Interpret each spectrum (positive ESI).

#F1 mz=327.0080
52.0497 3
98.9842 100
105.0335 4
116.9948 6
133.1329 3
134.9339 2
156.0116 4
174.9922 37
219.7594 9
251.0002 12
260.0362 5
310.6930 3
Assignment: Best ion formula, uncertain: C9H19Cl3O4P+. (p = 0.80). Retention time: 9.5 min.
Candidates for C9H18Cl3O4P [M+H]+, with the chance of each: Tris(2-chloropropyl) phosphate, CC(Cl)COP(=O)(OCC(C)Cl)OCC(C)Cl: 19%; Tris(1-chloro-2-propyl)phosphate, CC(CCl)OP(=O)(OC(C)CCl)OC(C)CCl: 17%; bis(1-chloropropan-2-yl) 2-chloropropyl phosphate, CC(Cl)COP(=O)(OC(C)CCl)OC(C)CCl: 6%; 1-chloropropan-2-yl bis(2-chloropropyl) phosphate, CC(Cl)COP(=O)(OCC(C)Cl)OC(C)CCl: 4%; Tris(3-chloropropyl) phosphate, O=P(OCCCCl)(OCCCCl)OCCCCl: 4%; none of these: 50%

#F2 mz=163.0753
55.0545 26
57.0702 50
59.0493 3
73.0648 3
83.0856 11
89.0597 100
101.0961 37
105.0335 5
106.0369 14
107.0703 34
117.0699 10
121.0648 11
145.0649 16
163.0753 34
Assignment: Ion formula C10H11O2+; adduct and structure open. Retention time: 9.2 min.

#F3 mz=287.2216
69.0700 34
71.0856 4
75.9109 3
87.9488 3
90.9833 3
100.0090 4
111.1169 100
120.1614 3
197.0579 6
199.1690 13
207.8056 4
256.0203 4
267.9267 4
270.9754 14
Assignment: [M+H]+ of C16H30O4; probably 2,2,4-Trimethyl-1,3-pentadienol diisobutyrate, CC(C)C(=O)OCC(C)(C)C(OC(=O)C(C)C)C(C)C or a near isomer. Class: Carboxylic acids and derivatives. (p = 0.71). Retention time: 9.5 min.
Fragment ions: 69.0700: C5H9+; 111.1169: C8H15+; 199.1690: C12H23O2+
Candidates for C16H30O4 [M+H]+, with the chance of each: 2,2,4-Trimethyl-1,3-pentadienol diisobutyrate, CC(C)C(=O)OCC(C)(C)C(OC(=O)C(C)C)C(C)C: 44%; none of these: 56%

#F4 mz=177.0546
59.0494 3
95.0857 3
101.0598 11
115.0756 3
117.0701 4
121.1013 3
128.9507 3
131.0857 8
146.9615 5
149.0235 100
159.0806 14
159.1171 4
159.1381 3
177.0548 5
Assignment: Tentatively Monoethyl phthalate, CCOC(=O)c1ccccc1C(=O)O or a related isomer (C10H10O4, [M+H-H2O]+). (p = 0.61). Retention time: 9.6 min.
Fragment ions: 149.0235: C8H5O3+; 177.0548: C10H9O3+ (precursor)
Candidates for C10H10O4 [M+H-H2O]+, with the chance of each: Monoethyl phthalate, CCOC(=O)c1ccccc1C(=O)O: 27%; none of these: 73%

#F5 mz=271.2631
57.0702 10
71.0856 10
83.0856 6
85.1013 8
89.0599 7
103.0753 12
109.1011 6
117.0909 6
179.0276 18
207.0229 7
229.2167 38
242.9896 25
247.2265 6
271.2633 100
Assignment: C17H35O2+; most likely C17H34O2 as [M+H]+. No structure assigned. Class: Fatty Acyls. (p = 0.87). Retention time: 9.5 min.
Fragment ions: 57.0702: C4H9+; 71.0856: C5H11+; 83.0856: C6H11+; 85.1013: C6H13+; 103.0753: C5H11O2+; 109.1011: C8H13+; 117.0909: C6H13O2+; 229.2167: C14H29O2+; 271.2633: C17H35O2+ (precursor)
Candidates for C17H34O2 [M+H]+, with the chance of each: Propyl tetradecanoate, CCCCCCCCCCCCCC(=O)OCCC: 5%; Isopropyl myristate, CCCCCCCCCCCCCC(=O)OC(C)C: 4%; none of these: 91%

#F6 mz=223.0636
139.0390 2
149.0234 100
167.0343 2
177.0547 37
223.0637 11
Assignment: Likely calcium adduct ion: CaC10H15O3+. (p = 0.57). Retention time: 9.2 min.

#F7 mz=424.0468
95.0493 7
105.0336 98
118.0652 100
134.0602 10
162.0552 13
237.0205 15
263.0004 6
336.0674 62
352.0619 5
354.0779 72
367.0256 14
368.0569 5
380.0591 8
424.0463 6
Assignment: Low-mass fragments fit 118.0652 C8H8N+, 95.0493 C6H7O+. Formula: undetermined. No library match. Retention time: 9.5 min.

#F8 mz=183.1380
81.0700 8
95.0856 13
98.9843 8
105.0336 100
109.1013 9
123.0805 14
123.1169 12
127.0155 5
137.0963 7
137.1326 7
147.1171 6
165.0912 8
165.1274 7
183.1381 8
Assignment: C11H19O2+; most likely C11H18O2 as [M+H]+. No structure assigned. Much of the strong signal is not assigned to this ion. Retention time: 9.5 min.

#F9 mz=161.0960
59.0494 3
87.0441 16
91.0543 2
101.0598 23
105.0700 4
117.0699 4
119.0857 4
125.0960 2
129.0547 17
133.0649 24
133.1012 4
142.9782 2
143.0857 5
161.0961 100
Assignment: Ion formula C11H13O+; adduct and structure open. Retention time: 9.2 min.

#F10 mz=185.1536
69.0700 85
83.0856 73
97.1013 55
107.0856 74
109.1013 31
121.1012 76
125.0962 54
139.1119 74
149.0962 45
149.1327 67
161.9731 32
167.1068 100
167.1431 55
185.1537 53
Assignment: Ion formula C11H21O2+; adduct and structure open. (p = 1.00). Retention time: 9.4 min.
Fragment ions: 69.0700: C5H9+; 83.0856: C6H11+; 97.1013: C7H13+; 107.0856: C8H11+; 109.1013: C8H13+; 121.1012: C9H13+; 125.0962: C8H13O+; 139.1119: C9H15O+; 149.1327: C11H17+; 167.1431: C11H19O+; 185.1537: C11H21O2+ (precursor)

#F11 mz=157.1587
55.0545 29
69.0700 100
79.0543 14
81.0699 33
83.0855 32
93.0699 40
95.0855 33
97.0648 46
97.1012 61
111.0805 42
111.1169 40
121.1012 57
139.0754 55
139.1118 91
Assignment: C10H21O+; most likely C10H20O as [M+H]+. No structure assigned. Retention time: 9.2 min.

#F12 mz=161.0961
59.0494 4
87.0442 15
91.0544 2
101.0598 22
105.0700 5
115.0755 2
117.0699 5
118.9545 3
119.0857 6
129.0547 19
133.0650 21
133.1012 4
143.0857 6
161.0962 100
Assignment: Ion formula C11H13O+; adduct and structure open. Retention time: 9.6 min.

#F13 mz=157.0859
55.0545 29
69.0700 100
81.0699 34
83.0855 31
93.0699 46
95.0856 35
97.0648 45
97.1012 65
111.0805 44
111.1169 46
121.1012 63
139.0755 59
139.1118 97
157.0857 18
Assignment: C8H13O3+; most likely C8H12O3 as [M+H]+. No structure assigned. (p = 0.76). Retention time: 9.4 min.
Fragment ions: 55.0545: C4H7+; 69.0700: C5H9+; 81.0699: C6H9+; 83.0855: C6H11+; 93.0699: C7H9+; 95.0856: C7H11+; 97.0648: C6H9O+; 111.0805: C7H11O+; 139.0755: C8H11O2+; 157.0857: C8H13O3+ (precursor)

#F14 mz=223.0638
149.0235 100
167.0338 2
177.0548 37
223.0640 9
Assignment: Likely calcium adduct ion: CaC10H15O3+. (p = 0.57). Retention time: 9.6 min.

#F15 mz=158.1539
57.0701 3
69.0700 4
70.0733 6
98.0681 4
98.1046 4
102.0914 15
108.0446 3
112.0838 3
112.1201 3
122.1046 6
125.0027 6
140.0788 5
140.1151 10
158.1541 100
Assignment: C9H20NO+; most likely C9H19NO as [M+H]+. No structure assigned. Retention time: 9.4 min.

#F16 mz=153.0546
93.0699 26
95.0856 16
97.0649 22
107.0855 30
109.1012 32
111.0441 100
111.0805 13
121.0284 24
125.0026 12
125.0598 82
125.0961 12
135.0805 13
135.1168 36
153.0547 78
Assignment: C8H9O3+; most likely C8H8O3 as [M+H]+. No structure assigned. (p = 0.75). Retention time: 9.4 min.
Fragment ions: 97.0649: C6H9O+; 111.0441: C6H7O2+; 121.0284: C7H5O2+; 125.0598: C7H9O2+; 153.0547: C8H9O3+ (precursor)

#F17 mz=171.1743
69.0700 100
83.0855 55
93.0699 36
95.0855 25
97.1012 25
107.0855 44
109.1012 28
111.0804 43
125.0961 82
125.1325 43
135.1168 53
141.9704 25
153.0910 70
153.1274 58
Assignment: C11H23O+; most likely C11H22O as [M+H]+. No structure assigned. Much of the strong signal is not assigned to this ion. Retention time: 9.2 min.

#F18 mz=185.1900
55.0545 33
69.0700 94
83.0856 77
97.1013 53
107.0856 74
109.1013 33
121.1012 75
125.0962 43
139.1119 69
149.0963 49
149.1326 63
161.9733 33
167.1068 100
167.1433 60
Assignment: C12H25O+; most likely C12H24O as [M+H]+. No structure assigned. Much of the strong signal is not assigned to this ion. Retention time: 9.5 min.

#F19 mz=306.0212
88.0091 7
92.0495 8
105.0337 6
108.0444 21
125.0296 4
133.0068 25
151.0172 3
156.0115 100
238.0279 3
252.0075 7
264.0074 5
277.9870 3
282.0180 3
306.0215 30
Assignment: Tentative formulas, best first: C9H12N3O5S2+ (score 0.79, explains 84%). Top candidate: [M+H]+ of C9H11N3O5S2. Assuming C9H12N3O5S2+: fragment formulas: 252.0075 C9H6N3O4S+, 156.0115 C6H6NO2S+, 133.0068 C3H5N2O2S+, 108.0444 C6H6NO+, 105.0337 C7H5O+, 92.0495 C6H6N+. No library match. Retention time: 9.5 min.

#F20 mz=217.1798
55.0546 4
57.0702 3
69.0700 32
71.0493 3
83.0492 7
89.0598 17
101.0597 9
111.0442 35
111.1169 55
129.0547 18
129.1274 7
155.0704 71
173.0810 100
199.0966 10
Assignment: C12H25O3+; most likely C12H24O3 as [M+H]+. No structure assigned. Retention time: 9.4 min.

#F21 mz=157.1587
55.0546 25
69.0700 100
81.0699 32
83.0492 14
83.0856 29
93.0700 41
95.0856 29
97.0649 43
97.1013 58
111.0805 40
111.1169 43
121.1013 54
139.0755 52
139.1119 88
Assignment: C10H21O+; most likely C10H20O as [M+H]+. No structure assigned. Retention time: 9.5 min.

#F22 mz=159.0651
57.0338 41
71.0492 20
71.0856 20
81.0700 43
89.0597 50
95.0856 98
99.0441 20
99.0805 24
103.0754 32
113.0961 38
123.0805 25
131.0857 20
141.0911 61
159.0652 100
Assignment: C7H11O4+; most likely C7H10O4 as [M+H]+. No structure assigned. (p = 0.84). Retention time: 9.3 min.
Fragment ions: 57.0338: C3H5O+; 71.0492: C4H7O+; 71.0856: C5H11+; 81.0700: C6H9+; 89.0597: C4H9O2+; 99.0441: C5H7O2+; 103.0754: C5H11O2+; 159.0652: C7H11O4+ (precursor)

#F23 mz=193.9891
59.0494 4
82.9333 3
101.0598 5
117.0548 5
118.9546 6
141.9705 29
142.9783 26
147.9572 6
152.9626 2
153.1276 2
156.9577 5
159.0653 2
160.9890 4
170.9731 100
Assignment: Likely inorganic or metal-containing ion. (p = 0.80). Retention time: 9.5 min.

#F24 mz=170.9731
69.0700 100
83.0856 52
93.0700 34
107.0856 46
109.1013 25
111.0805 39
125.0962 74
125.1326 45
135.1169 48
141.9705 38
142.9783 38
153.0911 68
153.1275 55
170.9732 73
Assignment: Precursor loses CO to 142.9783. Formula: undetermined. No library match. Retention time: 9.6 min.

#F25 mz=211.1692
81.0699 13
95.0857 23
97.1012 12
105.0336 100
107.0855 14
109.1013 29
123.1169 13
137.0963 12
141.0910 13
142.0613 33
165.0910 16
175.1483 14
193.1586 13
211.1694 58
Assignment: C13H23O2+; most likely C13H22O2 as [M+H]+. No structure assigned. (p = 0.86). Retention time: 9.3 min.
Fragment ions: 81.0699: C6H9+; 95.0857: C7H11+; 97.1012: C7H13+; 107.0855: C8H11+; 109.1013: C8H13+; 123.1169: C9H15+; 137.0963: C9H13O+; 141.0910: C8H13O2+; 175.1483: C13H19+; 193.1586: C13H21O+; 211.1694: C13H23O2+ (precursor)

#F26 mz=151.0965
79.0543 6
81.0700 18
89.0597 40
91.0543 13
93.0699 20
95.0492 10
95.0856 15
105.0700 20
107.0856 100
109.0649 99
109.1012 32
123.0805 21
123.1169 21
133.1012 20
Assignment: C6H15O4+; most likely C6H14O4 as [M+H]+. No structure assigned. Much of the strong signal is not assigned to this ion. Retention time: 9.4 min.

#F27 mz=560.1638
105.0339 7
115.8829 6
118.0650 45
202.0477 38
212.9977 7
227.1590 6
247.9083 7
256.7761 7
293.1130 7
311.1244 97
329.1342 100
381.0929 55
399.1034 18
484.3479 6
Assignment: Low-mass fragments fit 118.0650 C8H8N+. Tentative formulas, best first: C27H27N3NaO9+ (score 0.30, explains 69%). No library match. Retention time: 9.2 min.

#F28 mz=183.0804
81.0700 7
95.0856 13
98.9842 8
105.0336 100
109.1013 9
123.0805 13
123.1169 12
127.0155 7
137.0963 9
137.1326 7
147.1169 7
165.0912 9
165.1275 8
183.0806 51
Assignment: Tentatively Benzophenone, O=C(c1ccccc1)c1ccccc1 or a related isomer (C13H10O, [M+H]+). (p = 0.50). Retention time: 9.4 min.
Fragment ions: 105.0336: C7H5O+; 183.0806: C13H11O+ (precursor)
Candidates for C13H10O [M+H]+, with the chance of each: Benzophenone, O=C(c1ccccc1)c1ccccc1: 36%; none of these: 64%

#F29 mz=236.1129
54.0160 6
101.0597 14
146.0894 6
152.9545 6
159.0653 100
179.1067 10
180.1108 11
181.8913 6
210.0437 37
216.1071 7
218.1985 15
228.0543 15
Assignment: [M+NH4]+ of C9H14O6; best candidate, uncertain: triacetin, CC(=O)OCC(COC(C)=O)OC(C)=O. A better scan would help confirm this. (p = 0.52). Retention time: 9.4 min.
Fragment ions: 101.0597: C5H9O2+; 159.0653: C7H11O4+
Candidates for C9H14O6 [M+NH4]+, with the chance of each: triacetin, CC(=O)OCC(COC(C)=O)OC(C)=O: 52%; 1,1-diacetyloxypropan-2-yl acetate, CC(=O)OC(C)C(OC(C)=O)OC(C)=O: 18%; none of these: 30%

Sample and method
Preparation in this study: PPL solid-phase extraction of DOM; reversed-phase LC-MS/MS, mostly positive mode, on Orbitrap instruments (Q Exactive, Q Exactive HF, LTQ Orbitrap Elite, ID-X).
Study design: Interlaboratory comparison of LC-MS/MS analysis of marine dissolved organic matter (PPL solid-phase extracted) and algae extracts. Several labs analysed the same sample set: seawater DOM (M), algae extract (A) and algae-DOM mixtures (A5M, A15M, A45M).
Method: laboratory 24
Run type: pooled QC
Data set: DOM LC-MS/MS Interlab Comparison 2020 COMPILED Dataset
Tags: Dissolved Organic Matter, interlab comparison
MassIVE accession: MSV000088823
